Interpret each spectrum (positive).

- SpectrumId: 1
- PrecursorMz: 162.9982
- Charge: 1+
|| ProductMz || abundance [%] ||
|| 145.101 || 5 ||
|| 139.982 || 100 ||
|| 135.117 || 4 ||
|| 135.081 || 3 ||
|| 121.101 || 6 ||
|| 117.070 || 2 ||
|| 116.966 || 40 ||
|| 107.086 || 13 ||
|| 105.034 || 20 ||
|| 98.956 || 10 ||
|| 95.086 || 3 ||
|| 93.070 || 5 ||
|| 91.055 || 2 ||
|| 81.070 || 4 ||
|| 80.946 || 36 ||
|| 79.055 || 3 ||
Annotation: Likely inorganic or metal-containing ion. A better scan would help confirm this. Retention 7.7 min.

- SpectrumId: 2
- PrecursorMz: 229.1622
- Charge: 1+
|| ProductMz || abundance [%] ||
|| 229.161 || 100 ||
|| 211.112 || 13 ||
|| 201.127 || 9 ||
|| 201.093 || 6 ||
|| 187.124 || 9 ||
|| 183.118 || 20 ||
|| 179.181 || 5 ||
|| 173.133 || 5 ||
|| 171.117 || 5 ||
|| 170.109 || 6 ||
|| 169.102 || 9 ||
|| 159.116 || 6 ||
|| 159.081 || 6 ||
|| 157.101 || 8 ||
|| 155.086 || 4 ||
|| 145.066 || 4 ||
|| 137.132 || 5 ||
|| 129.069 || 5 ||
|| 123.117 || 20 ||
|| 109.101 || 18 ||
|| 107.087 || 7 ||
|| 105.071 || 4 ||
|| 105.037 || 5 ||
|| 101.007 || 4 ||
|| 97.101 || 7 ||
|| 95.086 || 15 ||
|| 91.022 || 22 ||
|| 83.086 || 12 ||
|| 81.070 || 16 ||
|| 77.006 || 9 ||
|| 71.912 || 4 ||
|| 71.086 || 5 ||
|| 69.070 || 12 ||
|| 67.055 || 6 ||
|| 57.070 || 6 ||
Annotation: Tentative composition C13H25OS+. Retention 7.9 min.
Peak assignments: m/z 57.070 C4H9+ loss of C9H16OS | m/z 67.055 C5H7+ loss of C8H18OS | m/z 69.070 C5H9+ loss of C8H16OS | m/z 71.086 C5H11+ loss of C8H14OS | m/z 77.006 C2H5OS+ loss of C11H20 | m/z 81.070 C6H9+ loss of C7H16OS | m/z 83.086 C6H11+ loss of C7H14OS | m/z 91.022 C3H7OS+ loss of C10H18 | m/z 95.086 C7H11+ loss of C6H14OS | m/z 97.101 C7H13+ loss of C6H12OS | m/z 105.037 C4H9OS+ loss of C9H16 | m/z 105.071 C8H9+ loss of C5H16OS | m/z 107.087 C8H11+ loss of C5H14OS | m/z 109.101 C8H13+ loss of C5H12OS | m/z 123.117 C9H15+ loss of C4H10OS | m/z 179.181 C13H23+ loss of H2OS | m/z 229.161 precursor

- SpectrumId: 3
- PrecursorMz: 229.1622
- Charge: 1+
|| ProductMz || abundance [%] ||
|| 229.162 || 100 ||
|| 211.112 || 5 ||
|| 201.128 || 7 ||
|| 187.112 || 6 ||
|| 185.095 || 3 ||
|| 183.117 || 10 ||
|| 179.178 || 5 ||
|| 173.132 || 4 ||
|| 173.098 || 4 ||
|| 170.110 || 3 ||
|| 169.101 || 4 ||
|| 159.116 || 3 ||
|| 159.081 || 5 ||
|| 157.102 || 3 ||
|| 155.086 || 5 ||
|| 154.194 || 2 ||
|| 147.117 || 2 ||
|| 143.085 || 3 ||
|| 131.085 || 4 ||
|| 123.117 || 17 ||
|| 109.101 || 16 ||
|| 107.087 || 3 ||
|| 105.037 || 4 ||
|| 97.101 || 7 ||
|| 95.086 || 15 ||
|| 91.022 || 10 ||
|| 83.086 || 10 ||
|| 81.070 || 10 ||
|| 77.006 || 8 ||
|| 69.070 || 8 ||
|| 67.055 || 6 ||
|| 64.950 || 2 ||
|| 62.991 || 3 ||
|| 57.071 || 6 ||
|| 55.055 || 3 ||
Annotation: Tentative composition C13H25OS+. Retention 8.0 min.
Peak assignments: m/z 55.055 C4H7+ loss of C9H18OS | m/z 57.071 C4H9+ loss of C9H16OS | m/z 62.991 CH3OS+ loss of C12H22 | m/z 67.055 C5H7+ loss of C8H18OS | m/z 69.070 C5H9+ loss of C8H16OS | m/z 77.006 C2H5OS+ loss of C11H20 | m/z 81.070 C6H9+ loss of C7H16OS | m/z 83.086 C6H11+ loss of C7H14OS | m/z 91.022 C3H7OS+ loss of C10H18 | m/z 95.086 C7H11+ loss of C6H14OS | m/z 97.101 C7H13+ loss of C6H12OS | m/z 105.037 C4H9OS+ loss of C9H16 | m/z 109.101 C8H13+ loss of C5H12OS | m/z 123.117 C9H15+ loss of C4H10OS | m/z 147.117 C11H15+ loss of C2H10OS | m/z 229.162 precursor

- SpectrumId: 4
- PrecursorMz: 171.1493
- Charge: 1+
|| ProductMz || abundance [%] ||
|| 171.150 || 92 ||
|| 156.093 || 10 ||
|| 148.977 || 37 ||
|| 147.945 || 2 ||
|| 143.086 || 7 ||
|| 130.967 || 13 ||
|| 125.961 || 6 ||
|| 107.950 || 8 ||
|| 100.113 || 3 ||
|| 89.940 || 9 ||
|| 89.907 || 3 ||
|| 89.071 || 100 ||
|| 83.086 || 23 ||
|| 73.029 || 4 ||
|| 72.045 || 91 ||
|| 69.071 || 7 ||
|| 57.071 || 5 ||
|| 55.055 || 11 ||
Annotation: Likely formula C9H18N2O ([M+H]+, ion C9H19N2O+). Retention 7.9 min.
Peak assignments: m/z 55.055 C4H7+ loss of C5H12N2O | m/z 57.071 C4H9+ loss of C5H10N2O | m/z 69.071 C5H9+ loss of C4H10N2O | m/z 72.045 C3H6NO+ loss of C6H13N | m/z 83.086 C6H11+ loss of C3H8N2O | m/z 89.071 C3H9N2O+ loss of C6H10 | m/z 171.150 precursor
Chance of each structure for C9H18N2O [M+H]+: 3-Cyclohexyl-1,1-dimethylurea, CN(C)C(=O)NC1CCCCC1, p=49% | none of these, p=51%

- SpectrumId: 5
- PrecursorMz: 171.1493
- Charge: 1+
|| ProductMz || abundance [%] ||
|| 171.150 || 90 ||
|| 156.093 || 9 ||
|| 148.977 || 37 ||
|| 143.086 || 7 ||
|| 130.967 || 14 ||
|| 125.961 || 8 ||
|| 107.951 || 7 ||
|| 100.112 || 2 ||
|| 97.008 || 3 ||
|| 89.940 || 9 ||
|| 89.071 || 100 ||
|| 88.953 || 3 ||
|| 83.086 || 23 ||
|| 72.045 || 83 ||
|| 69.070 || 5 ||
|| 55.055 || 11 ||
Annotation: Likely formula C9H18N2O ([M+H]+, ion C9H19N2O+). Retention 8.1 min.
Peak assignments: m/z 55.055 C4H7+ loss of C5H12N2O | m/z 69.070 C5H9+ loss of C4H10N2O | m/z 72.045 C3H6NO+ loss of C6H13N | m/z 83.086 C6H11+ loss of C3H8N2O | m/z 89.071 C3H9N2O+ loss of C6H10 | m/z 171.150 precursor
Chance of each structure for C9H18N2O [M+H]+: 3-Cyclohexyl-1,1-dimethylurea, CN(C)C(=O)NC1CCCCC1, p=50% | none of these, p=50%

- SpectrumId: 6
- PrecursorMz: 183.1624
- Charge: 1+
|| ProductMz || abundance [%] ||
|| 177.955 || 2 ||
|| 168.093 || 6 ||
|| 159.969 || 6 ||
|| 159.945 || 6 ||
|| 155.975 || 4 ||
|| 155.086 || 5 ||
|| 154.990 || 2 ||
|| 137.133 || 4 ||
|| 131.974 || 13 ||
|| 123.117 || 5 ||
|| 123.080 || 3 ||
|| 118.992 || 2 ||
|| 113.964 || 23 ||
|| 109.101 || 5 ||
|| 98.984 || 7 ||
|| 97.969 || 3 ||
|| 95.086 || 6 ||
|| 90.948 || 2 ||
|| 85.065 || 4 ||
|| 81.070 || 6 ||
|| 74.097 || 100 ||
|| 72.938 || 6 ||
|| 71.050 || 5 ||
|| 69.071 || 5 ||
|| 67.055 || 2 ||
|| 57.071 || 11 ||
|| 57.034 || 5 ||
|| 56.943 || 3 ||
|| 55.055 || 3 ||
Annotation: Low-mass fragments fit 123.117 C9H15+, 74.097 C4H12N+. No confident formula. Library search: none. Retention 8.0 min.

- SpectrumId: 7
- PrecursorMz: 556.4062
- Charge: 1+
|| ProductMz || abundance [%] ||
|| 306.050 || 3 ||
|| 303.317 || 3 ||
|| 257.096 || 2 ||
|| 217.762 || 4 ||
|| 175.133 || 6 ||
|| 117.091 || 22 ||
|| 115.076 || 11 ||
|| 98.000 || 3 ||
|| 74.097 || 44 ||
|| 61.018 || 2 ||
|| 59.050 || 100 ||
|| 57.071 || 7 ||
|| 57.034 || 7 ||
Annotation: Low-mass fragments fit 117.091 C6H13O2+, 115.076 C6H11O2+, 74.097 C4H12N+, 59.050 C3H7O+. No confident formula. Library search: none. Retention 7.9 min.

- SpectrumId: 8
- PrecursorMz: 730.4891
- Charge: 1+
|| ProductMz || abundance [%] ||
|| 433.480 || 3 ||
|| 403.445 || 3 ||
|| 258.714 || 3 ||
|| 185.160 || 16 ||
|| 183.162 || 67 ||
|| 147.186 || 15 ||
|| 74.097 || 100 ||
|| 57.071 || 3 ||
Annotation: Low-mass fragments fit 74.097 C4H12N+. Candidate ion formulas, none certain: C42H68NO9+ (score 0.39, explains 55%). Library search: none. Retention 8.1 min.

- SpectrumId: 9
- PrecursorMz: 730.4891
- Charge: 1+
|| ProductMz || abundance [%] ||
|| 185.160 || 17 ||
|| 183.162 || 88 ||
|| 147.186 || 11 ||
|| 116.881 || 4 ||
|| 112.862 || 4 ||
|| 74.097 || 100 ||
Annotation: Low-mass fragments fit 74.097 C4H12N+. Candidate ion formulas, none certain: C42H68NO9+ (score 0.42, explains 63%). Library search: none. Retention 8.0 min.

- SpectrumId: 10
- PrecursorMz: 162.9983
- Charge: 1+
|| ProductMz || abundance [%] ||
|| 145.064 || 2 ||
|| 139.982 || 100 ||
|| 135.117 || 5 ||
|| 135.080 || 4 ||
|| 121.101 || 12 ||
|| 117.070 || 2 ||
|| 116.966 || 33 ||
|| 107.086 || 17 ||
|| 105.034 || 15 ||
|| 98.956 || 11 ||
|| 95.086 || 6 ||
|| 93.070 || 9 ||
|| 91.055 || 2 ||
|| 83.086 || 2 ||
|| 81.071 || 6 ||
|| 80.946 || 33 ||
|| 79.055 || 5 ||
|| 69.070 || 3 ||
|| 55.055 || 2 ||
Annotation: Likely inorganic or metal-containing ion. A better scan would help confirm this. Retention 8.0 min.

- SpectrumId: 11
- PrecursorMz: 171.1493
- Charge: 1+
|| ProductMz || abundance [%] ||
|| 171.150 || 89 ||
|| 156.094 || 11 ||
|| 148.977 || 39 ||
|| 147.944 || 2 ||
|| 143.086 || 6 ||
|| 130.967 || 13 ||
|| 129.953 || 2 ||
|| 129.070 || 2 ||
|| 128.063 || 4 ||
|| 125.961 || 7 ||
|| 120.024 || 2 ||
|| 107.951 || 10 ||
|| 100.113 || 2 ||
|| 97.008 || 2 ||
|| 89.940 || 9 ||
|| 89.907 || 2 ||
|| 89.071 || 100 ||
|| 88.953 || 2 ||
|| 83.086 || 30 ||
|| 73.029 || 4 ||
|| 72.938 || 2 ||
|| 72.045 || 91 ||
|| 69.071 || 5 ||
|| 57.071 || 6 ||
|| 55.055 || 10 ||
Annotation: Likely formula C9H18N2O ([M+H]+, ion C9H19N2O+). Retention 7.8 min.
Peak assignments: m/z 55.055 C4H7+ loss of C5H12N2O | m/z 57.071 C4H9+ loss of C5H10N2O | m/z 69.071 C5H9+ loss of C4H10N2O | m/z 72.045 C3H6NO+ loss of C6H13N | m/z 83.086 C6H11+ loss of C3H8N2O | m/z 89.071 C3H9N2O+ loss of C6H10 | m/z 171.150 precursor
Chance of each structure for C9H18N2O [M+H]+: 3-Cyclohexyl-1,1-dimethylurea, CN(C)C(=O)NC1CCCCC1, p=49% | none of these, p=51%

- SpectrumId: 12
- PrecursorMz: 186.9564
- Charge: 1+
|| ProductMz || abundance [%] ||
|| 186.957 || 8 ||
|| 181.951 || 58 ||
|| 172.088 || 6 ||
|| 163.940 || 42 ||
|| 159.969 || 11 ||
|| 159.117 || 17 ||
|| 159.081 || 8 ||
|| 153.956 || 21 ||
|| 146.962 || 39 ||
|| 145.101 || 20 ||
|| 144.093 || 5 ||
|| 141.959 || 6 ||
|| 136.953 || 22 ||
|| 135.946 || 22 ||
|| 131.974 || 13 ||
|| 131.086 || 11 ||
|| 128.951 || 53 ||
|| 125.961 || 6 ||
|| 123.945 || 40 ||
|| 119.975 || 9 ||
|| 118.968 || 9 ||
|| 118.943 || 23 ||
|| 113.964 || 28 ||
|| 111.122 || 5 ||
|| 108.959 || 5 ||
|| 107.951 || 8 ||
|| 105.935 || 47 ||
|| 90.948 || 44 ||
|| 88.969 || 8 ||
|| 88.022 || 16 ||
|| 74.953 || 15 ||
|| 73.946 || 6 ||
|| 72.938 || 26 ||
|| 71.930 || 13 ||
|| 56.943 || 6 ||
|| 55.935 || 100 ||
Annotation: Likely inorganic or metal-containing ion. Retention 8.1 min.

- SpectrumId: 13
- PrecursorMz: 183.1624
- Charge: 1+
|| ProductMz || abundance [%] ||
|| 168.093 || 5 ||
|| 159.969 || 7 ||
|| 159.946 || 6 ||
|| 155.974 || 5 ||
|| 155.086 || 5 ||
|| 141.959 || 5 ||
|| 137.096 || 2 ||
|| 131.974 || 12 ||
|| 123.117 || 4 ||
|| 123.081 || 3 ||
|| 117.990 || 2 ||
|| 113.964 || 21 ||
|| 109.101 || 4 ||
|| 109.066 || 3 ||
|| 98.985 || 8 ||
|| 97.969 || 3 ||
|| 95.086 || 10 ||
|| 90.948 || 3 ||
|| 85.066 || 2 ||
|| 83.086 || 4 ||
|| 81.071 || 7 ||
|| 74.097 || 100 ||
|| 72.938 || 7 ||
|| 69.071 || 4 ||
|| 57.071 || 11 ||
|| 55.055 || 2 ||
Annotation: Low-mass fragments fit 74.097 C4H12N+. No confident formula. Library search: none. Retention 7.8 min.

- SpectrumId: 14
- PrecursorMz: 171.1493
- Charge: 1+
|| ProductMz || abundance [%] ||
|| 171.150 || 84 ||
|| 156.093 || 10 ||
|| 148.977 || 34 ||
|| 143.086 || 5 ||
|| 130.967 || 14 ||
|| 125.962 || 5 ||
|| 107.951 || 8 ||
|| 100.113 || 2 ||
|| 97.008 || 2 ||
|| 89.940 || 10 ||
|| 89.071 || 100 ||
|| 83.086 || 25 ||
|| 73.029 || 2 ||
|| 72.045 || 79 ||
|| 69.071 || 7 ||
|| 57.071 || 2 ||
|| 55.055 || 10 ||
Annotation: Likely formula C9H18N2O ([M+H]+, ion C9H19N2O+). Retention 8.0 min.
Peak assignments: m/z 55.055 C4H7+ loss of C5H12N2O | m/z 69.071 C5H9+ loss of C4H10N2O | m/z 72.045 C3H6NO+ loss of C6H13N | m/z 83.086 C6H11+ loss of C3H8N2O | m/z 89.071 C3H9N2O+ loss of C6H10 | m/z 171.150 precursor
Chance of each structure for C9H18N2O [M+H]+: 3-Cyclohexyl-1,1-dimethylurea, CN(C)C(=O)NC1CCCCC1, p=49% | none of these, p=51%

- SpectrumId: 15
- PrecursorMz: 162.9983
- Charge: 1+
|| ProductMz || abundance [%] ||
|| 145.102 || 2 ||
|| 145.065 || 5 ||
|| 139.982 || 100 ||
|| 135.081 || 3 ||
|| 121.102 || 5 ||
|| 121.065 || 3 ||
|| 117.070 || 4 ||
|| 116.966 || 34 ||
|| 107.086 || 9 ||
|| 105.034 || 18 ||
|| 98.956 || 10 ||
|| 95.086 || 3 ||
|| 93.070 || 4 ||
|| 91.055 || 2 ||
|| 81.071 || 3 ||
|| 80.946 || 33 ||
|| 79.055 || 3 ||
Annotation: Likely inorganic or metal-containing ion. A better scan would help confirm this. Retention 7.9 min.

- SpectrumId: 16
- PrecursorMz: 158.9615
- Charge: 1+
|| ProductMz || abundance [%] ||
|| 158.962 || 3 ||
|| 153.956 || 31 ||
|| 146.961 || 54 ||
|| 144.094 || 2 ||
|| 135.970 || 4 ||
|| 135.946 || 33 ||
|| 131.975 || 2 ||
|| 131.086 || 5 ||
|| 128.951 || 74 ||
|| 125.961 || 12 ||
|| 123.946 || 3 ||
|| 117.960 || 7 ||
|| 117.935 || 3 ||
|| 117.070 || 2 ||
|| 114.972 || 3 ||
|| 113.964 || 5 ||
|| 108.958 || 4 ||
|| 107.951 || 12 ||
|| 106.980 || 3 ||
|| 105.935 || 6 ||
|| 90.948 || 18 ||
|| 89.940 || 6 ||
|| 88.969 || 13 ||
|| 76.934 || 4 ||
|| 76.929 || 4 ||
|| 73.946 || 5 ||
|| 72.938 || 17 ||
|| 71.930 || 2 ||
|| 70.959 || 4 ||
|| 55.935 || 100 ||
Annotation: Likely inorganic or metal-containing ion. Retention 7.9 min.

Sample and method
Source given for the study: environmental samples
MS platform: Q Exactive HF
Preparation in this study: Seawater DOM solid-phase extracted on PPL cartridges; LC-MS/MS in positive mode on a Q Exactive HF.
Setting: ocean cast 12
Extract: PPL solid-phase extraction
Material: seawater dissolved organic matter
Method: LC-MS/MS positive mode, Q Exactive HF
Dataset: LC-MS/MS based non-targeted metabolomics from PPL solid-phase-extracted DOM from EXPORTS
